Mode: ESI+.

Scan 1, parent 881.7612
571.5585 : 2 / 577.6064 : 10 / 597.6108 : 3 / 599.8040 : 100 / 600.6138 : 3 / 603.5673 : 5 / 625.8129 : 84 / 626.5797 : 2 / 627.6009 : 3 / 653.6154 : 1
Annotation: The ion is C55H102NaO6+. This scan alone may not settle the call. Much of the strong signal is not assigned to this ion. RT = 1694 s

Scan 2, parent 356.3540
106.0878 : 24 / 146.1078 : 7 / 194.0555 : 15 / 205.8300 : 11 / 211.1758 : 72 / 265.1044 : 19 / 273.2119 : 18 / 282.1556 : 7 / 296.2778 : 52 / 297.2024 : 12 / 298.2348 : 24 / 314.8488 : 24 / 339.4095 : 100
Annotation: Best ion formula, uncertain: C22H46NO2+. RT = 1692 s

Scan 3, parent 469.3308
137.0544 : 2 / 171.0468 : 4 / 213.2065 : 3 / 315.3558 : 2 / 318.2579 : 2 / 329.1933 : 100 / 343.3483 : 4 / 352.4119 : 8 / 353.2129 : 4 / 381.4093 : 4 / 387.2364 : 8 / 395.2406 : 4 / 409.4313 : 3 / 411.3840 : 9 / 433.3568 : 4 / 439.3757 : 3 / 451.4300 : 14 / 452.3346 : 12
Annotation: Best ion formula, uncertain: C28H46NaO4+. This scan alone may not settle the call. Much of the strong signal is not assigned to this ion. RT = 1691 s

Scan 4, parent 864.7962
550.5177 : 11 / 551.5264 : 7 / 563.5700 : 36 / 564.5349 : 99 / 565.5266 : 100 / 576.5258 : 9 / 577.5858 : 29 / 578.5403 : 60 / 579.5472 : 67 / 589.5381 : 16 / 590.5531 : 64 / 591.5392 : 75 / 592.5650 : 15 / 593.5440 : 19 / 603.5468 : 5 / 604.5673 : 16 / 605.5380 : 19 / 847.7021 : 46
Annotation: Best ion formula, uncertain: C54H104NO6+. What was isolated is the M+2 isotope of that ion. RT = 1684 s

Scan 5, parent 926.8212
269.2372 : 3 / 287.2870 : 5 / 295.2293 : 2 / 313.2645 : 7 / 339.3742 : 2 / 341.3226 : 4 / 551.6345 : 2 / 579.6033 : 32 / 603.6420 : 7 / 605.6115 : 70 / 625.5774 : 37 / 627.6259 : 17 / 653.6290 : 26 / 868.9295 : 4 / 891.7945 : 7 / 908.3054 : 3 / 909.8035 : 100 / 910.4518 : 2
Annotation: The ion is C59H108NO6+. This scan alone may not settle the call. RT = 1691 s

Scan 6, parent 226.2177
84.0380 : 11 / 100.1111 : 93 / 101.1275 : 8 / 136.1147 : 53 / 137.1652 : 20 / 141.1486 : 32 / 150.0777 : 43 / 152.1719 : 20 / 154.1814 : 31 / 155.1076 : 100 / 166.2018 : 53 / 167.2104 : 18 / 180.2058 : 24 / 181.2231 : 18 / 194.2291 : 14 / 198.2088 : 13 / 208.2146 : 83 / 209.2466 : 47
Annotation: Best ion formula, uncertain: C14H28NO+. This scan alone may not settle the call. Much of the strong signal is not assigned to this ion. RT = 1688 s

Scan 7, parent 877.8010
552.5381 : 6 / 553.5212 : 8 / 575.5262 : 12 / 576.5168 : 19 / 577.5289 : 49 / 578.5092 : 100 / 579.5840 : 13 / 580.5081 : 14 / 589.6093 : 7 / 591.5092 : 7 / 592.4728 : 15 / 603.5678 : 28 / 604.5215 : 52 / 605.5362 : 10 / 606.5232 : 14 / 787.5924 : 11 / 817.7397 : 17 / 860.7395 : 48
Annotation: Best ion formula, uncertain: C54H105N2O6+. RT = 1686 s

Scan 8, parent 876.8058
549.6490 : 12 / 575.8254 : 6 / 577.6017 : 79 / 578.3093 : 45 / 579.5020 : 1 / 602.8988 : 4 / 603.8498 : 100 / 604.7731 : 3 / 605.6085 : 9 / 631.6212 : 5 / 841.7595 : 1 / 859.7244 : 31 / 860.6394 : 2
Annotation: Best ion formula, uncertain: C55H106NO6+. Much of the strong signal is not assigned to this ion. RT = 1693 s

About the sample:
Organism or sample type: Homo sapiens
MS platform: LTQ Orbitrap Velos
Preparation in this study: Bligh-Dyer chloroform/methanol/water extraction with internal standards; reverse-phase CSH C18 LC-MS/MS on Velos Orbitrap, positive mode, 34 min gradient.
Time: 48 h
Treatment: viral protein M plasmid
Strain: HEK293T
Material: cells
Project: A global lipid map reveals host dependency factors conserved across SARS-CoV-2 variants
